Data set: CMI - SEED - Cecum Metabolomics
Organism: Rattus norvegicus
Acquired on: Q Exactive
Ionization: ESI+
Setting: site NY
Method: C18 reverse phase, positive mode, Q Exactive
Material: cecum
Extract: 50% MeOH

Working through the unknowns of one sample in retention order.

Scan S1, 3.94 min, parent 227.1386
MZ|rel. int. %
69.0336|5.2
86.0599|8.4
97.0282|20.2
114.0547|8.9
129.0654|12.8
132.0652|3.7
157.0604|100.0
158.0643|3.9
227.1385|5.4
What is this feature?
[M+H]+ of C11H18N2O3; best candidate, uncertain: pentobarbital, CCCC(C)C1(CC)C(=O)NC(=O)NC1=O.
Fragment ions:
  69.0336 = C4H5O+
  86.0599 = C4H8NO+
  97.0282 = C5H5O2+
  114.0547 = C5H8NO2+
  129.0654 = C5H9N2O2+
  157.0604 = C6H9N2O3+
  227.1385 = C11H19N2O3+ (precursor)
Chance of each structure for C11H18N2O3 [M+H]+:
  pentobarbital, CCCC(C)C1(CC)C(=O)NC(=O)NC1=O 0.57
  5-ethyl-5-pentan-3-yl-1,3-diazinane-2,4,6-trione, CCC(CC)C1(CC)C(=O)NC(=O)NC1=O 0.06
  Amobarbital, CCC1(CCC(C)C)C(=O)N=C(O)NC1=O 0.06
  5-ethyl-1-pentan-2-yl-1,3-diazinane-2,4,6-trione, CCCC(C)N1C(=O)NC(=O)C(CC)C1=O 0.05
  none of these 0.26

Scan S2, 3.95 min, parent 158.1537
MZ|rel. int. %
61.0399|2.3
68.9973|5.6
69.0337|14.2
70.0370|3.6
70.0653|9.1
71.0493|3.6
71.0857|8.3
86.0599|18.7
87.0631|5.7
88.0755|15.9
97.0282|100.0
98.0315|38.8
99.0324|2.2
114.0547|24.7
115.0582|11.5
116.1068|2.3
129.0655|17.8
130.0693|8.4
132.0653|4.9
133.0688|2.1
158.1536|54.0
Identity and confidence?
Ion formula C9H20NO+; adduct and structure open. A better scan would help confirm this.

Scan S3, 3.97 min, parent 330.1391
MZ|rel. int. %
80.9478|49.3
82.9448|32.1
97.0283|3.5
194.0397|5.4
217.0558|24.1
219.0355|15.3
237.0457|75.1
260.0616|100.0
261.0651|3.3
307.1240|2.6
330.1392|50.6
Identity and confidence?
Ion formula probably C12H20N5O6+. Another ion of the same compound would help confirm this.

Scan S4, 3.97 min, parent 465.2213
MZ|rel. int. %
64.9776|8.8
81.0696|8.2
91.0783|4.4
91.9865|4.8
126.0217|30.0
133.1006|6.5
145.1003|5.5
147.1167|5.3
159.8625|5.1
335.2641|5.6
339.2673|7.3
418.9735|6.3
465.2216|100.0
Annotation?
Fragments with one fitting formula: 147.1167 C11H15+, 145.1003 C11H13+, 133.1006 C10H13+, 81.0696 C6H9+.

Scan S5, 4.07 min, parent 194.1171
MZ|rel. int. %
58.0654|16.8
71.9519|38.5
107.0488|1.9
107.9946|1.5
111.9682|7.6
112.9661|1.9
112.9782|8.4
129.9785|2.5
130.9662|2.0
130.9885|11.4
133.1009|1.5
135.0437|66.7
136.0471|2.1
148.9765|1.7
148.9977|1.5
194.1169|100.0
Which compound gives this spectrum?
Ion C11H16NO2+, likely [M]+ of C11H16NO2; structure open.
Fragment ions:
  58.0654 = C3H8N+
  135.0437 = C8H7O2+
  194.1169 = C11H16NO2+ (precursor)
Chance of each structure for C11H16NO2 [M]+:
  (4-carboxyphenyl)methyl-trimethylazanium, C[N+](C)(C)Cc1ccc(C(=O)O)cc1 0.48
  (3-carboxyphenyl)methyl-trimethylazanium, C[N+](C)(C)Cc1cccc(C(=O)O)c1 0.03
  none of these 0.49

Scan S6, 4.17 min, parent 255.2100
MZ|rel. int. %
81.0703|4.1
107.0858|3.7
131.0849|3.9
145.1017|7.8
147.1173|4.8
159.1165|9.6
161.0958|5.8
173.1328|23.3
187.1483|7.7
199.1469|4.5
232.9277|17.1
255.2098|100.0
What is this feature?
[M+H-2H2O]+ of C19H30O2; a weak lead is androst-5-en-3beta,17beta-diol, CC12CCC(O)CC1=CCC1C2CCC2(C)C(O)CCC12 or something close to it. Likely class: Steroids and steroid derivatives.
Fragment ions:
  81.0703 = C6H9+
  107.0858 = C8H11+
  131.0849 = C10H11+
  145.1017 = C11H13+
  147.1173 = C11H15+
  159.1165 = C12H15+
  173.1328 = C13H17+
  187.1483 = C14H19+
  199.1469 = C15H19+
  255.2098 = C19H27+ (precursor)
Chance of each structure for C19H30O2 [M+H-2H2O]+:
  androst-5-en-3beta,17beta-diol, CC12CCC(O)CC1=CCC1C2CCC2(C)C(O)CCC12 0.38
  CC12C=CCC1C1C(O)CC3CC(O)CCC3(C)C1CC2 0.13
  Cetadiol, CC12CCC3C(CC=C4CC(O)CCC43C)C1CC(O)C2 0.05
  none of these 0.44

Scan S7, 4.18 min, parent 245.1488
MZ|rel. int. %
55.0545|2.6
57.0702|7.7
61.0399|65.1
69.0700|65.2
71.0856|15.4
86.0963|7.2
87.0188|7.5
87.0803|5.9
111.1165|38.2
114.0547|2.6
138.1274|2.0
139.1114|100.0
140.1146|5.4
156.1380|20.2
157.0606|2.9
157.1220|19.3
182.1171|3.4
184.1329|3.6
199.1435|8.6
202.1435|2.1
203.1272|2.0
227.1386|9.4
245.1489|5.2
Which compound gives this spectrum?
[M+H]+ of C11H20N2O4; best candidate, uncertain: 2-(carbamoylcarbamoyl)-2-ethyl-3-methylhexanoic acid, CCCC(C)C(CC)(C(=O)O)C(=O)NC(N)=O. Likely class: Carboxylic acids and derivatives.
Fragment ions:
  57.0702 = C4H9+
  69.0700 = C5H9+
  71.0856 = C5H11+
  86.0963 = C5H12N+
  87.0188 = C2H3N2O2+
  87.0803 = C5H11O+
  111.1165 = C8H15+
  139.1114 = C9H15O+
  156.1380 = C9H18NO+
  157.1220 = C9H17O2+
  199.1435 = C10H19N2O2+
  227.1386 = C11H19N2O3+
  245.1489 = C11H21N2O4+ (precursor)
Chance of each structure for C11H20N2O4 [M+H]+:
  2-(carbamoylcarbamoyl)-2-ethyl-3-methylhexanoic acid, CCCC(C)C(CC)(C(=O)O)C(=O)NC(N)=O 0.67
  none of these 0.33

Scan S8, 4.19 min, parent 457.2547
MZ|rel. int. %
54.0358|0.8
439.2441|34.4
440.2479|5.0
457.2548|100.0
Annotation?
Ion formula probably C25H38NaO6+.
Fragment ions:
  439.2441 = C25H36NaO5+
  457.2548 = C25H38NaO6+ (precursor)

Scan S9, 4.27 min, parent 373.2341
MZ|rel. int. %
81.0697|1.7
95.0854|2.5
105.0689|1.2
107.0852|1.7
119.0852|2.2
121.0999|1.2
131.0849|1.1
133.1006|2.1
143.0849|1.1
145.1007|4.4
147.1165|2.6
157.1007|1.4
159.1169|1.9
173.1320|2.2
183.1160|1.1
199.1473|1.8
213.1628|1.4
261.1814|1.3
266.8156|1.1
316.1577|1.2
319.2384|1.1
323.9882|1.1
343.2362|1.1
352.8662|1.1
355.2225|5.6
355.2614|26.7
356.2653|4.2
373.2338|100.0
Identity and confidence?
Ion formula probably C21H34NaO4+.

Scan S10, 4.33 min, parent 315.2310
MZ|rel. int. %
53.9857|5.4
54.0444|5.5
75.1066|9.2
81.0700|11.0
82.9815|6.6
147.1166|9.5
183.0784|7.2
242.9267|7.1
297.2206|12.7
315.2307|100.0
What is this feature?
Ion formula C21H31O2+; adduct and structure open.

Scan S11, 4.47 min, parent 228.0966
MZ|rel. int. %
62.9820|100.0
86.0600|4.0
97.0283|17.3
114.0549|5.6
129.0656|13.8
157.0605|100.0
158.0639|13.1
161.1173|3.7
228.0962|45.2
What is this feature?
Fragments with one fitting formula: 157.0605 C6H9N2O3+, 129.0656 C5H9N2O2+, 114.0549 C5H8NO2+, 97.0283 C5H5O2+.

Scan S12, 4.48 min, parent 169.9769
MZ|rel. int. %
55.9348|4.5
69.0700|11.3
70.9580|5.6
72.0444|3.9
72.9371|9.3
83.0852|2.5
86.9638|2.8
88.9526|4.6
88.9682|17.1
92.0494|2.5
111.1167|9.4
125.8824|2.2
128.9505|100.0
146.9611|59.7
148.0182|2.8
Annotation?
Reads as inorganic or metal-containing ion.

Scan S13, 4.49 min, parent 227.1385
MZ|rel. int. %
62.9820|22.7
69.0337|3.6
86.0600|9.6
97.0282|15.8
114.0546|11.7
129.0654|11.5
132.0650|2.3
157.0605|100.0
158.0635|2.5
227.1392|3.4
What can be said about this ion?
[M+H]+ of C11H18N2O3, probably pentobarbital, CCCC(C)C1(CC)C(=O)NC(=O)NC1=O.
Fragment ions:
  86.0600 = C4H8NO+
  97.0282 = C5H5O2+
  114.0546 = C5H8NO2+
  129.0654 = C5H9N2O2+
  157.0605 = C6H9N2O3+
  227.1392 = C11H19N2O3+ (precursor)
Chance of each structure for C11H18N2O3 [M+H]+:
  pentobarbital, CCCC(C)C1(CC)C(=O)NC(=O)NC1=O 0.81
  5-ethyl-5-pentan-3-yl-1,3-diazinane-2,4,6-trione, CCC(CC)C1(CC)C(=O)NC(=O)NC1=O 0.04
  Amobarbital, CCC1(CCC(C)C)C(=O)N=C(O)NC1=O 0.03
  none of these 0.12

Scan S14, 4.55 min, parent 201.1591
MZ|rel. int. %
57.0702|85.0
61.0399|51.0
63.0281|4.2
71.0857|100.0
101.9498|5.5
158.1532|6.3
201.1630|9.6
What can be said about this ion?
Ion C10H21N2O2+, likely [M+H]+ of C10H20N2O2; structure open.
Fragment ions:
  57.0702 = C4H9+
  71.0857 = C5H11+
  158.1532 = C9H20NO+

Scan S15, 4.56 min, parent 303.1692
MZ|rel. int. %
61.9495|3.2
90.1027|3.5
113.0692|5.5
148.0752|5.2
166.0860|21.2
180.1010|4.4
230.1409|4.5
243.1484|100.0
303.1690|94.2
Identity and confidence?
[M+H]+ of C17H22N2O3; a weak lead is CCC1=C(C)C(=O)NC1=Cc1[nH]c(C)c(CCC(=O)O)c1C or something close to it. Likely class: Tetrapyrroles and derivatives.
Fragment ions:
  148.0752 = C9H10NO+
  166.0860 = C9H12NO2+
  180.1010 = C10H14NO2+
  243.1484 = C15H19N2O+
  303.1690 = C17H23N2O3+ (precursor)
Chance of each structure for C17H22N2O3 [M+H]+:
  CCC1=C(C)C(=O)NC1=Cc1[nH]c(C)c(CCC(=O)O)c1C 0.29
  CCC1=C(CC)C(=Cc2[nH]cc(CCC(=O)O)c2C)NC1=O 0.05
  CCC1=C(C)C(=O)NC1=Cc1cc(C)c(CCCC(=O)O)[nH]1 0.04
  none of these 0.62

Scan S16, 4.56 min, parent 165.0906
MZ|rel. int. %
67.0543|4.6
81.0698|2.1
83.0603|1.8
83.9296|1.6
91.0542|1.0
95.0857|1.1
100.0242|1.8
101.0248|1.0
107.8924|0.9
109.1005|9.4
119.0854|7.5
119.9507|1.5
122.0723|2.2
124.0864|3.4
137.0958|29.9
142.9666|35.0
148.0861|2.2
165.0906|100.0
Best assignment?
Ion formula C10H13O2+; adduct and structure open.
Fragment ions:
  67.0543 = C5H7+
  81.0698 = C6H9+
  109.1005 = C8H13+
  119.0854 = C9H11+
  137.0958 = C9H13O+
  165.0906 = C10H13O2+ (precursor)

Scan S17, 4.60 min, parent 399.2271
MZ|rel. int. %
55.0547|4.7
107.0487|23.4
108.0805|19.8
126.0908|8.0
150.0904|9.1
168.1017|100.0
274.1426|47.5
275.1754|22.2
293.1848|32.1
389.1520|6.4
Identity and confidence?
Ion C23H31N2O4+, likely [M+H]+ of C23H30N2O4; structure open.
Fragment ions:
  55.0547 = C4H7+
  107.0487 = C7H7O+
  108.0805 = C7H10N+
  126.0908 = C7H12NO+
  150.0904 = C9H12NO+
  168.1017 = C9H14NO2+
  274.1426 = C16H20NO3+
  275.1754 = C16H23N2O2+
  293.1848 = C16H25N2O3+

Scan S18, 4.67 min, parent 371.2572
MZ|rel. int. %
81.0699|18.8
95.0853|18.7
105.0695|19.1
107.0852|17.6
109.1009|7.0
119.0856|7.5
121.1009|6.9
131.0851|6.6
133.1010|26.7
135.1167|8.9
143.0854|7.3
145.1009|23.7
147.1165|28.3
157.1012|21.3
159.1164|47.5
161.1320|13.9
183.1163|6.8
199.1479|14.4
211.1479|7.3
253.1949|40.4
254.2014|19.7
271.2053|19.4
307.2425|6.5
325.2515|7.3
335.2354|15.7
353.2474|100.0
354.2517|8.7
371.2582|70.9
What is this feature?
[M+H-2H2O]+ of C24H38O5; a weak lead is 3alpha,6beta,7beta-Trihydroxy-5beta-chol-22-en-24-oic Acid, CC(C=CC(=O)O)C1CCC2C3C(O)C(O)C4CC(O)CCC4(C)C3CCC12C or something close to it.
Fragment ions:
  81.0699 = C6H9+
  95.0853 = C7H11+
  105.0695 = C8H9+
  107.0852 = C8H11+
  109.1009 = C8H13+
  119.0856 = C9H11+
  121.1009 = C9H13+
  131.0851 = C10H11+
  133.1010 = C10H13+
  135.1167 = C10H15+
  143.0854 = C11H11+
  145.1009 = C11H13+
  147.1165 = C11H15+
  157.1012 = C12H13+
  159.1164 = C12H15+
  161.1320 = C12H17+
  183.1163 = C14H15+
  199.1479 = C15H19+
  211.1479 = C16H19+
  253.1949 = C19H25+
  254.2014 = C19H26+•
  271.2053 = C19H27O+
  307.2425 = C23H31+
  325.2515 = C23H33O+
  335.2354 = C24H31O+
  353.2474 = C24H33O2+
  371.2582 = C24H35O3+ (precursor)
Chance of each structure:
  3alpha,6beta,7beta-Trihydroxy-5beta-chol-22-en-24-oic Acid, CC(C=CC(=O)O)C1CCC2C3C(O)C(O)C4CC(O)CCC4(C)C3CCC12C as [M+H-2H2O]+ 0.15
  3beta-Hydroxychola-5,16,22-trien-24-oic Acid, CC(C=CC(=O)O)C1=CCC2C3CC=C4CC(O)CCC4(C)C3CCC12C as [M+H]+ 0.03
  none of these 0.82

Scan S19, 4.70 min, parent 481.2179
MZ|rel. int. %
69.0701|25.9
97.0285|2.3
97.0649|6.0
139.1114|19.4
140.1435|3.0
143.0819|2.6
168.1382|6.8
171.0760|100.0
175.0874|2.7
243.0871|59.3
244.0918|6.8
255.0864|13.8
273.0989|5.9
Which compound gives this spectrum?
Fragments with one fitting formula: 171.0760 C7H11N2O3+, 168.1382 C10H18NO+, 139.1114 C9H15O+, 97.0649 C6H9O+, 69.0701 C5H9+.
